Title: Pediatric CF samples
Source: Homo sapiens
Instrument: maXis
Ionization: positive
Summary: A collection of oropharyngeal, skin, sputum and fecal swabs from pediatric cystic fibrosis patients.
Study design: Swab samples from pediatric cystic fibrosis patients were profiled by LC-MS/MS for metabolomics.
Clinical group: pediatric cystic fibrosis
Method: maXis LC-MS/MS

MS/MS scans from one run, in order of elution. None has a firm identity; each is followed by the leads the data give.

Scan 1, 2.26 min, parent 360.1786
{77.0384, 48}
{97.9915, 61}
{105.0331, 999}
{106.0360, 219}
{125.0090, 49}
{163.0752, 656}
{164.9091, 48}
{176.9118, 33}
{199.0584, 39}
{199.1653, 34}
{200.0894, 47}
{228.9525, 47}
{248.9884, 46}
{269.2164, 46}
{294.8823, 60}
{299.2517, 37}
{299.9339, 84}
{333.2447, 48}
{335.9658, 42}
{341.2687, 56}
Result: Composition C20H26NO5+; not identified further. This scan alone may not settle the call.
Annotated peaks: 163.0752 C10H11O2+ | 105.0331 C7H5O+ | 77.0384 C6H5+

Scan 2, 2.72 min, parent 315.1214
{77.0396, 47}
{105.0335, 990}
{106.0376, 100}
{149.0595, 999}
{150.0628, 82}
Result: [M+H]+ of C18H18O5; best candidate, uncertain: Diethylene glycol dibenzoate, O=C(OCCOCCOC(=O)c1ccccc1)c1ccccc1. This scan alone may not settle the call.
Annotated peaks: 149.0595 C9H9O2+ | 105.0335 C7H5O+
Candidates for C18H18O5 [M+H]+, with the chance of each: Diethylene glycol dibenzoate, O=C(OCCOCCOC(=O)c1ccccc1)c1ccccc1 68% | something else 32%

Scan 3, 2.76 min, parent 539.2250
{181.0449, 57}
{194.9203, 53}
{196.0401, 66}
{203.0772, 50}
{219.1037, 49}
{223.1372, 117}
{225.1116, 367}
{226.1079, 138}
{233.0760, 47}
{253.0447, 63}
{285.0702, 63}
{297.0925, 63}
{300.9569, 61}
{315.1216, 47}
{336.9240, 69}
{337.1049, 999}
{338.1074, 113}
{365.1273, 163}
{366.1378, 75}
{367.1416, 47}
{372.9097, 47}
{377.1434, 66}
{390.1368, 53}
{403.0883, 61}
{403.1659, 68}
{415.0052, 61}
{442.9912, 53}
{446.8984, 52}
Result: Ion formula probably C28H36NaO9+. This scan alone may not settle the call.
Annotated peaks: 315.1216 C18H19O5+ | 297.0925 C12H18NaO7+ | 225.1116 C12H17O4+

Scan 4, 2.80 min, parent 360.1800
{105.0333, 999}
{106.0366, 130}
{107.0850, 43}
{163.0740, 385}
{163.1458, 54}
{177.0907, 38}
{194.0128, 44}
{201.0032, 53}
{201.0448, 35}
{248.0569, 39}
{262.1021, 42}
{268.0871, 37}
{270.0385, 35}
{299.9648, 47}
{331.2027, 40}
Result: Ion formula probably C20H26NO5+.
Annotated peaks: 163.0740 C10H11O2+ | 107.0850 C8H11+ | 105.0333 C7H5O+
Candidates for C20H22O5 [M+NH4]+, with the chance of each: Di(propylene glycol) dibenzoate, CC(COCC(C)OC(=O)c1ccccc1)OC(=O)c1ccccc1 29% | 2-(2-benzoyloxypropoxy)propyl benzoate, CC(COC(=O)c1ccccc1)OCC(C)OC(=O)c1ccccc1 19% | 2-(1-benzoyloxypropan-2-yloxy)propyl benzoate, CC(COC(=O)c1ccccc1)OC(C)COC(=O)c1ccccc1 6% | 3-(3-benzoyloxypropoxy)propyl benzoate, O=C(OCCCOCCCOC(=O)c1ccccc1)c1ccccc1 4% | something else 42%

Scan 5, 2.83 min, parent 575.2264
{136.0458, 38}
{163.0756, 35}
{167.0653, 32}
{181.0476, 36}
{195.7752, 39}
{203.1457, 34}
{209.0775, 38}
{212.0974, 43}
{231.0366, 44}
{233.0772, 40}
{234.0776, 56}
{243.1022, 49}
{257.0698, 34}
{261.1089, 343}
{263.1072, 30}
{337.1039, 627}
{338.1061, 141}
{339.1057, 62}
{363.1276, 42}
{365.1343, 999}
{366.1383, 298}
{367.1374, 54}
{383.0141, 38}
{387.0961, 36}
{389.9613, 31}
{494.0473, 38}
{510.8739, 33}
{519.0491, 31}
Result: Likely formula C31H36O9 ([M+Na]+, ion C31H36NaO9+).
Annotated peaks: 365.1343 C20H22NaO5+ | 337.1039 C18H18NaO5+ | 261.1089 C13H18NaO4+ | 233.0772 C11H14NaO4+

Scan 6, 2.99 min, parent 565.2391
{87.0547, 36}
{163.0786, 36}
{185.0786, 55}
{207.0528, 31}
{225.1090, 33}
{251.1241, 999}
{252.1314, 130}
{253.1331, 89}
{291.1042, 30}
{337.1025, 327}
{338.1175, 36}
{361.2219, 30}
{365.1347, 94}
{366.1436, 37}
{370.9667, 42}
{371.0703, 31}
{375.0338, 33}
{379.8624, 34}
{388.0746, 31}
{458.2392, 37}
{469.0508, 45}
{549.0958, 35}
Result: Ion formula probably C30H38NaO9+.
Annotated peaks: 365.1347 C20H22NaO5+ | 337.1025 C18H18NaO5+ | 251.1241 C12H20NaO4+ | 185.0786 C7H14NaO4+
Candidates for C30H38O9 [M+Na]+, with the chance of each: 7-Deacetoxy-7-Oxokhivorin, CC(=O)OC1CC(OC(C)=O)C2(C)C(CC(=O)C3(C)C2CCC2(C)C(c4ccoc4)OC(=O)C4OC423)C1(C)C 21% | CC(=O)OCC1C(C)(C)C(=O)C=CC1(C)C1CCC2(C)C(c3ccoc3)OC(=O)C3OC32C1(C)COC(C)=O 5% | something else 74%

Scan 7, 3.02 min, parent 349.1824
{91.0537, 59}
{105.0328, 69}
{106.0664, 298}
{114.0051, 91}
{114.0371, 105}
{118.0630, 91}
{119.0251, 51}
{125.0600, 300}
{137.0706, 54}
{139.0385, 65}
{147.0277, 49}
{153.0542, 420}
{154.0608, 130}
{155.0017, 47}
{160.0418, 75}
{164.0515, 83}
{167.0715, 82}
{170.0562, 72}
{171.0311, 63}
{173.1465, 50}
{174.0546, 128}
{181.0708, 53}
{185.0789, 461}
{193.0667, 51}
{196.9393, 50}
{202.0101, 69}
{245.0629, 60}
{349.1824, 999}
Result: Ion formula probably C14H30NaO8+. This ion alone may not settle the call.

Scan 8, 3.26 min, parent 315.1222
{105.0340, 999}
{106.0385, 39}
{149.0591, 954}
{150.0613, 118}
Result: [M+H]+ of C18H18O5; a weak lead is Diethylene glycol dibenzoate, O=C(OCCOCCOC(=O)c1ccccc1)c1ccccc1 or something close to it. This scan alone may not settle the call.
Annotated peaks: 149.0591 C9H9O2+ | 105.0340 C7H5O+
Candidates for C18H18O5 [M+H]+, with the chance of each: Diethylene glycol dibenzoate, O=C(OCCOCCOC(=O)c1ccccc1)c1ccccc1 39% | 2-[2-(2-benzoyloxyethoxy)ethyl]benzoic acid, O=C(OCCOCCc1ccccc1C(=O)O)c1ccccc1 6% | something else 55%

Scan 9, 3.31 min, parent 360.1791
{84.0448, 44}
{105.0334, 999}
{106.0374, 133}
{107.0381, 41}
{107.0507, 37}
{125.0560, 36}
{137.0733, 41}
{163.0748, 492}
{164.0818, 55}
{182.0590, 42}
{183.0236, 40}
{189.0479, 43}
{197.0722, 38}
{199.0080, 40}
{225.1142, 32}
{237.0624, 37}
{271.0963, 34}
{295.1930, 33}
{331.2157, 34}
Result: Composition C20H26NO5+; not identified further. This scan alone may not settle the call.
Annotated peaks: 182.0590 C12H8NO+ | 163.0748 C10H11O2+ | 105.0334 C7H5O+ | 84.0448 C4H6NO+

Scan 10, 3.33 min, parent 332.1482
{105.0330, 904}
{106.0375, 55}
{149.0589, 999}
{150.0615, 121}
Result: Diethylene glycol dibenzoate, O=C(OCCOCCOC(=O)c1ccccc1)c1ccccc1; C18H18O5, [M+NH4]+. No standard was run. Class: Benzene and substituted derivatives. This scan alone may not settle the call.
Annotated peaks: 149.0589 C9H9O2+ | 105.0330 C7H5O+ benzoyl
Candidates for C18H18O5 [M+NH4]+, with the chance of each: Diethylene glycol dibenzoate, O=C(OCCOCCOC(=O)c1ccccc1)c1ccccc1 91% | something else 9%

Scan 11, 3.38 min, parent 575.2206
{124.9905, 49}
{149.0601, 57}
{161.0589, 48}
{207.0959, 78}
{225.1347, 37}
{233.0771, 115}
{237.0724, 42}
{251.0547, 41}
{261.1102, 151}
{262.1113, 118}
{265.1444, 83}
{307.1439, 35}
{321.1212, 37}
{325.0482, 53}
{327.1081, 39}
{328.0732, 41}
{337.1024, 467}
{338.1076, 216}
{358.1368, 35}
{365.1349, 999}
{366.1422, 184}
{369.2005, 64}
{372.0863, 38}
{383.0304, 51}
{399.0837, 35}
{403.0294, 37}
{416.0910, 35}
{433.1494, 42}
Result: Likely formula C31H36O9 ([M+Na]+, ion C31H36NaO9+).
Annotated peaks: 433.1494 C22H25O9+ | 366.1422 C20H23NaO5+• | 365.1349 C20H22NaO5+ | 337.1024 C18H18NaO5+ | 251.0547 C12H11O6+ | 237.0724 C10H14NaO5+ | 233.0771 C11H14NaO4+ | 161.0589 C10H9O2+ | 149.0601 C9H9O2+

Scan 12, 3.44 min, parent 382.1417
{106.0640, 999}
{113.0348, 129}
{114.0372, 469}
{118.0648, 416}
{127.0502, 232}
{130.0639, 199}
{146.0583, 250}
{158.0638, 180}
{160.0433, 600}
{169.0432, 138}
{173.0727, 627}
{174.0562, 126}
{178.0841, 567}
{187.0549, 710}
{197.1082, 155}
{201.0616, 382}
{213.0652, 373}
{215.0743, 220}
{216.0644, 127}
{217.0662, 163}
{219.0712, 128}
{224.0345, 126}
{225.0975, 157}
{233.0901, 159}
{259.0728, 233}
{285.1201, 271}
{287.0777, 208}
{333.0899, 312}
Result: Ion formula probably C17H24N3O5S+. This scan alone may not settle the call.
Annotated peaks: 333.0899 C16H17N2O4S+ | 259.0728 C10H15N2O4S+ | 219.0712 C12H13NOS+• | 217.0662 C11H11N3S+• | 213.0652 C12H9N2O2+ | 201.0616 C8H11NO5+• | 169.0432 C7H9N2OS+ | 158.0638 C7H12NOS+ | 130.0639 C9H8N+ | 127.0502 C5H7N2O2+ | 118.0648 C8H8N+ | 114.0372 C5H8NS+ | 113.0348 C4H5N2O2+ | 106.0640 C7H8N+

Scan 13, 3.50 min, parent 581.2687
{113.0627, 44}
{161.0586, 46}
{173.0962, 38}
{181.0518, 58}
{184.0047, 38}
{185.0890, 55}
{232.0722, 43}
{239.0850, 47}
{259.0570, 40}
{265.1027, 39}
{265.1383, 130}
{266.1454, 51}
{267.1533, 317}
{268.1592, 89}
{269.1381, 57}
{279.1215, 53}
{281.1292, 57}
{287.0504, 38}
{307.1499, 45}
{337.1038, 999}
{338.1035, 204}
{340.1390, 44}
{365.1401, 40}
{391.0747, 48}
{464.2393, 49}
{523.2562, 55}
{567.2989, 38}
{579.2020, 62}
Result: Ion formula probably C31H42NaO9+. This scan alone may not settle the call.
Annotated peaks: 337.1038 C18H18NaO5+ | 307.1499 C15H24NaO5+ | 279.1215 C15H19O5+ | 269.1381 C14H21O5+ | 239.0850 C19H11+ | 161.0586 C10H9O2+

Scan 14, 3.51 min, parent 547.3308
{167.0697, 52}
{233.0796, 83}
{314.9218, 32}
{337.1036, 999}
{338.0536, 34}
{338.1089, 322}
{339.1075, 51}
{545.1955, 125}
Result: Ion formula probably C24H51O13+. This ion alone may not settle the call. Some main peaks are unassigned, so the spectrum may be mixed.

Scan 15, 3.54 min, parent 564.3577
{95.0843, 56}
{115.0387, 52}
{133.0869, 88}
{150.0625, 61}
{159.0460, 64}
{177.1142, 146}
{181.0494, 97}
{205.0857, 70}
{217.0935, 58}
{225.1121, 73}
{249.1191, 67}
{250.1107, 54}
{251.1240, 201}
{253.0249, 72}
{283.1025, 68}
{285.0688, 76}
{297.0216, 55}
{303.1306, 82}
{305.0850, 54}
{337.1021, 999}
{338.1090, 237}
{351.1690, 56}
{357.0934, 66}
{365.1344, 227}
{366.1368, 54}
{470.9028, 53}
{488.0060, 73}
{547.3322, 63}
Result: Ion formula probably C24H54NO13+. Some main peaks are unassigned, so the spectrum may be mixed.

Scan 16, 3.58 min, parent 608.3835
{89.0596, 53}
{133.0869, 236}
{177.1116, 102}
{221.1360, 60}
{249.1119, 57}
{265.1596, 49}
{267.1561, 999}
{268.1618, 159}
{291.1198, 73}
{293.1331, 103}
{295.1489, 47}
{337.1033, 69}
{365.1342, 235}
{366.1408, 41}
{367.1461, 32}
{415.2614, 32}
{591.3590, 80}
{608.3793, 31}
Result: Ion formula probably C26H58NO14+. Some main peaks are unassigned, so the spectrum may be mixed.

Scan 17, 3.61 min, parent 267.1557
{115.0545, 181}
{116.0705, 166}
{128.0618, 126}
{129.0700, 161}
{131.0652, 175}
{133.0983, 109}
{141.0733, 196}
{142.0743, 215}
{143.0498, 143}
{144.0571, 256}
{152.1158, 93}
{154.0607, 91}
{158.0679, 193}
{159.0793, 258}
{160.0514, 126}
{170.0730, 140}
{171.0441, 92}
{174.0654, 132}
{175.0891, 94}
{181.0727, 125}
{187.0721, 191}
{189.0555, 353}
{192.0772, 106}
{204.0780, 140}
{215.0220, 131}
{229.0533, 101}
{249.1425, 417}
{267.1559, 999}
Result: By mass alone: 116.0705 C5H10NO2+.

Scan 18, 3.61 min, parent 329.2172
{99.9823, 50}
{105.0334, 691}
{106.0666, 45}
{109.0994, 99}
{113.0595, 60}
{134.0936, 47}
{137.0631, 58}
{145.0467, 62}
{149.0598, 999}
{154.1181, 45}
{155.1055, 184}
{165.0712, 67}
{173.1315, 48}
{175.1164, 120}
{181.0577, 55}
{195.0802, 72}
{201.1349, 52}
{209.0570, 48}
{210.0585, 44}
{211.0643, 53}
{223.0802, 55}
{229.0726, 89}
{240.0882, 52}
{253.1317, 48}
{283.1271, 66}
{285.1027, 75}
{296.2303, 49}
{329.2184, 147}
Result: Likely formula C15H28N4O4 ([M+H]+, ion C15H29N4O4+). Class: Carboxylic acids and derivatives. This scan alone may not settle the call.
Annotated peaks: 329.2184 C15H29N4O4+ precursor | 201.1349 C8H17N4O2+ | 173.1315 C13H17+ | 155.1055 C9H15O2+ | 149.0598 C9H9O2+ | 113.0595 C6H9O2+ | 105.0334 C7H5O+
Candidates for C15H28N4O4 [M+H]+, with the chance of each: CCCCCC(=O)CCC(=O)NC(CCCNC(=N)N)C(=O)O (in silico) 10% | CC(C)CCC(=O)CCC(=O)NC(CCCNC(=N)N)C(=O)O (in silico) 3% | something else 87%

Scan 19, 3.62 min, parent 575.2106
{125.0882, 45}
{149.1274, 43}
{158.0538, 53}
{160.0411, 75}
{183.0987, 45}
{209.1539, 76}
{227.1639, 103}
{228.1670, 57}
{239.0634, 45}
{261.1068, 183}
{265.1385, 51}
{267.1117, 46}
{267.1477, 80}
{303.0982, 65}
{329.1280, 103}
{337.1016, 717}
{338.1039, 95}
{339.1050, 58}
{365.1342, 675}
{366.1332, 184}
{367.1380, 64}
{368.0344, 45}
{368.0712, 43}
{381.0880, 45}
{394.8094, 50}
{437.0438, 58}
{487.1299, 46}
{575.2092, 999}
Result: Ion formula probably C27H36NaO12+. This scan alone may not settle the call.
